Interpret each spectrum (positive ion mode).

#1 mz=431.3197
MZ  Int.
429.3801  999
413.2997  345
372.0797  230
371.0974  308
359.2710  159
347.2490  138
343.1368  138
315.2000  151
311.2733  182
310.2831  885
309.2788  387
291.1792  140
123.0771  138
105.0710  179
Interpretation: Low-mass fragments fit 105.0710 C8H9+. No formula scored well. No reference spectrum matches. tR 21.1 min.

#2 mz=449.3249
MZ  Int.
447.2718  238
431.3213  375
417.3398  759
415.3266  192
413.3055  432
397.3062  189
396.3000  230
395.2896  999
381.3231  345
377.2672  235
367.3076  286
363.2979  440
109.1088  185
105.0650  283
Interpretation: Neutral losses: 3 H2O to 395.2896. Low-mass fragments fit 105.0650 C3H9N2O2+. No formula scored well. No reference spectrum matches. tR 21.1 min.

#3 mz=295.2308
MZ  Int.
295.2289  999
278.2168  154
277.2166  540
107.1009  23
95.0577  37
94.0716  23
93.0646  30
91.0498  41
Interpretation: C18H31O3+; most likely C18H30O3 as [M+H]+. No structure assigned. tR 21.2 min.
Assigned peaks: 277.2166: C18H29O2+ (H2O lost) | 295.2289: C18H31O3+ precursor

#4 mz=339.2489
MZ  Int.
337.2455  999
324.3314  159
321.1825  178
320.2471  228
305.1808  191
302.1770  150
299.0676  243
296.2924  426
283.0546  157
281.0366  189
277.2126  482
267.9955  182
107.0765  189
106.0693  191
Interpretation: No formula scored well. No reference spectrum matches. tR 21.3 min.

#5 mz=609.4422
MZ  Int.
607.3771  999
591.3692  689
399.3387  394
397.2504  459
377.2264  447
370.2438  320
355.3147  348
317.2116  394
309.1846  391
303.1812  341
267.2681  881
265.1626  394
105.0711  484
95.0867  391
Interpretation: Tentative composition C35H61O8+. Much of the strong signal is not assigned to this ion. tR 21.4 min.

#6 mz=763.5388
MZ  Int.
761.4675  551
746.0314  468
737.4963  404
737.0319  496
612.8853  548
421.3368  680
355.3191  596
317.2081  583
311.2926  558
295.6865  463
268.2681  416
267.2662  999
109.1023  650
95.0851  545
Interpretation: Low-mass fragments fit 109.1023 C8H13+, 95.0851 C7H11+. No formula scored well. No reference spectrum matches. tR 21.7 min.

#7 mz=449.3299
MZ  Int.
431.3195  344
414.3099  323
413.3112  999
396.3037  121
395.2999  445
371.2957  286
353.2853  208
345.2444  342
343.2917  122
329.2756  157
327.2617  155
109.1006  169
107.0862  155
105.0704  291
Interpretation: The ion is C27H45O5+. tR 21.8 min.

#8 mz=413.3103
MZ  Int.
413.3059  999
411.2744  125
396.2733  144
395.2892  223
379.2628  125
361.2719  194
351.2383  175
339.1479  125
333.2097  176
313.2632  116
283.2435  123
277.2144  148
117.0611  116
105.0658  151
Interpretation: Tentative composition C27H41O3+. Another ion of the same compound would help confirm this. tR 21.8 min.

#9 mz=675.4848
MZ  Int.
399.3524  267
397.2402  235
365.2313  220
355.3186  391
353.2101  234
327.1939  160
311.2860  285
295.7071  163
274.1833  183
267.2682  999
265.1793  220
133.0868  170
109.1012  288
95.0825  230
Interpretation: Low-mass fragments fit 133.0868 C6H13O3+, 109.1012 C8H13+. No formula scored well. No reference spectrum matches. tR 21.8 min.

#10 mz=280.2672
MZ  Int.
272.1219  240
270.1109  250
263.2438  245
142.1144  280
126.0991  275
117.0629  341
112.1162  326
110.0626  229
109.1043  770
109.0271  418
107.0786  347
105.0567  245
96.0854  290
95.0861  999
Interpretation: A weak lead: FA 18:2 amide, C18H33NO, [M+H]+. Much of the strong signal is not assigned to this ion. tR 21.9 min.

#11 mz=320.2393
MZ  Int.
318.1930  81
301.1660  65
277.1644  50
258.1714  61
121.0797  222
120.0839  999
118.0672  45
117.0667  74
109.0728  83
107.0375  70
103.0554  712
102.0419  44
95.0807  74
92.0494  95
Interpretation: Low-mass fragments fit 103.0554 C8H7+, 92.0494 C6H6N+. No formula scored well. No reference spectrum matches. tR 22.0 min.

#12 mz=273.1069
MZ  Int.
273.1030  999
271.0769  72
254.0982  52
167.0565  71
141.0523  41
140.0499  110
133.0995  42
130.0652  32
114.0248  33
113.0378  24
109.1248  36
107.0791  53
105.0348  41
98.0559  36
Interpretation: Low-mass fragments fit 130.0652 C9H8N+. No formula scored well. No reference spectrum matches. tR 22.0 min.

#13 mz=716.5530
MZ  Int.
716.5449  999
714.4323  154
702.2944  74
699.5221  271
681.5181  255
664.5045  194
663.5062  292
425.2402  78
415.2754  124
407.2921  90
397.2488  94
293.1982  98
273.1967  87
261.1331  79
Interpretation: Tentative composition C43H74NO7+. tR 22.0 min.

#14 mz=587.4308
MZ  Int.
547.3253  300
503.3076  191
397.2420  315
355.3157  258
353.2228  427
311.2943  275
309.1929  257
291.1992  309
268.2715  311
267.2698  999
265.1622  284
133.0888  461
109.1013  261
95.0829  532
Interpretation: Low-mass fragments fit 109.1013 C8H13+. No formula scored well. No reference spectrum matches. tR 22.1 min.

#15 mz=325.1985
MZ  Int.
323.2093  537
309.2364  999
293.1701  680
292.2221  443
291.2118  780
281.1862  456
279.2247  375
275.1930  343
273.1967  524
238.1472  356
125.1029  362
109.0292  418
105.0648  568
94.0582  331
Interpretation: Neutral losses: CH4O to 293.1701. Low-mass fragments fit 109.0292 C6H5O2+, 105.0648 C3H9N2O2+. No formula scored well. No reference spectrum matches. tR 22.2 min.

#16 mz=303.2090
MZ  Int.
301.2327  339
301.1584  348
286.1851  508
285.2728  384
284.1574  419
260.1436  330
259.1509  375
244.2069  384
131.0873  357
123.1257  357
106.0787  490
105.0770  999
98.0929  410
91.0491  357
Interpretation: No formula scored well. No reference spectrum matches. tR 22.2 min.

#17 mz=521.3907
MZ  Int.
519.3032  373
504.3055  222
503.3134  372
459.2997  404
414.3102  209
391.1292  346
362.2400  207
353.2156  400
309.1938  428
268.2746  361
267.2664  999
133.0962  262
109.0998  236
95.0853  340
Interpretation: Low-mass fragments fit 133.0962 C5H13N2O2+, 95.0853 C7H11+. No formula scored well. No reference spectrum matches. tR 22.2 min.

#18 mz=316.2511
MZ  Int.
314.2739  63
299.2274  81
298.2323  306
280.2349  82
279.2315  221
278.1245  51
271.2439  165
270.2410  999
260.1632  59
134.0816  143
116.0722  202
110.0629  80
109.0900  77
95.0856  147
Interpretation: Low-mass fragments fit 134.0816 C5H12NO3+, 95.0856 C7H11+. No formula scored well. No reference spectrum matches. tR 22.3 min.

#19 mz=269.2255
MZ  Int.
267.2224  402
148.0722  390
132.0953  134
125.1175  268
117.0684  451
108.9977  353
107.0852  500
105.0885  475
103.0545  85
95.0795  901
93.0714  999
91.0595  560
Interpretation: Low-mass fragments fit 107.0852 C8H11+, 103.0545 C8H7+. No formula scored well. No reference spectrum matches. tR 22.3 min.

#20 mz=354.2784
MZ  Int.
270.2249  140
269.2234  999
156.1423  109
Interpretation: Ranked ion formulas (unconfirmed): C19H36N3O3+ 0.11. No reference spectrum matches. tR 22.3 min.

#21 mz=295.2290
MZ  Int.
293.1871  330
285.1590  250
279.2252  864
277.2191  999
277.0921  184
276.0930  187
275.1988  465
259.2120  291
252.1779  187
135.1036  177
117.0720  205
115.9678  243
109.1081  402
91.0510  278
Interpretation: The ion is C18H31O3+. Much of the strong signal is not assigned to this ion. tR 22.4 min.

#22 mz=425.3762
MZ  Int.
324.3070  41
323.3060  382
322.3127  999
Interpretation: Ranked ion formulas (unconfirmed): C25H49N2O3+ 0.44. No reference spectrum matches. tR 22.5 min.

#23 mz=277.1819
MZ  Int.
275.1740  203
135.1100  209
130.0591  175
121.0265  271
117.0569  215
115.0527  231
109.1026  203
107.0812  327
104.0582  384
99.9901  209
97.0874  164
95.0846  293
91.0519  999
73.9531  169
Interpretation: Tentative composition C17H25O3+. This spectrum alone may not be enough to confirm it. Much of the strong signal is not assigned to this ion. tR 22.5 min.

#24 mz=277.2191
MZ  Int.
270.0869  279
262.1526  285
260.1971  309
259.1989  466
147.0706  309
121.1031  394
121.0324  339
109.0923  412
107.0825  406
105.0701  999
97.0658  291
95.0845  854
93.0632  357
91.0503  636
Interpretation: Low-mass fragments fit 97.0658 C6H9O+. No formula scored well. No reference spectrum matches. tR 22.5 min.

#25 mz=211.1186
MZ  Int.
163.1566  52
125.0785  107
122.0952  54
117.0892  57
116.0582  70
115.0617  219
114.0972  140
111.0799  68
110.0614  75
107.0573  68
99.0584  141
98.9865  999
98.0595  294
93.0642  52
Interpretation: Low-mass fragments fit 110.0614 C6H8NO+. No formula scored well. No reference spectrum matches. tR 22.6 min.

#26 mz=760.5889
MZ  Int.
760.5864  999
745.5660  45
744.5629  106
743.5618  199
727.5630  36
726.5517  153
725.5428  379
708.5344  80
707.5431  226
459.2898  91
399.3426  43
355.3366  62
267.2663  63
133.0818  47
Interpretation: Neutral losses: H2O + NH3 to 725.5428. No formula scored well. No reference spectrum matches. tR 22.6 min.

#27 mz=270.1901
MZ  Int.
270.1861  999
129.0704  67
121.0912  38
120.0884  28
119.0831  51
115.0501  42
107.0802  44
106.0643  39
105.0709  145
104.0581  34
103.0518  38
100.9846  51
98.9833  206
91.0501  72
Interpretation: No formula scored well. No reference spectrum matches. tR 22.6 min.

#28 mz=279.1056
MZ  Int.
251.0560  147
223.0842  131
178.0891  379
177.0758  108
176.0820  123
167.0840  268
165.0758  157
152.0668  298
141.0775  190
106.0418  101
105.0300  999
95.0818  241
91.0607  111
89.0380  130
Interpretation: No formula scored well. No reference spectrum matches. tR 22.7 min.

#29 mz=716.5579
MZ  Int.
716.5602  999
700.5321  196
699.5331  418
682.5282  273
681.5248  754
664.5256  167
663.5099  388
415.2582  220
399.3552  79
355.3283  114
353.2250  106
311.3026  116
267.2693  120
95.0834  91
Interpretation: Ranked ion formulas (unconfirmed): C42H74N3O6+ 0.23. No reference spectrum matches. tR 22.7 min.

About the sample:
Acquired on: micrOTOF-Q II
Preparation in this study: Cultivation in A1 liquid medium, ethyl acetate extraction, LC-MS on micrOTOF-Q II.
Run details: medium: A1 liquid medium; material: culture extract; extract: ethyl acetate; run type: medium control
Dataset: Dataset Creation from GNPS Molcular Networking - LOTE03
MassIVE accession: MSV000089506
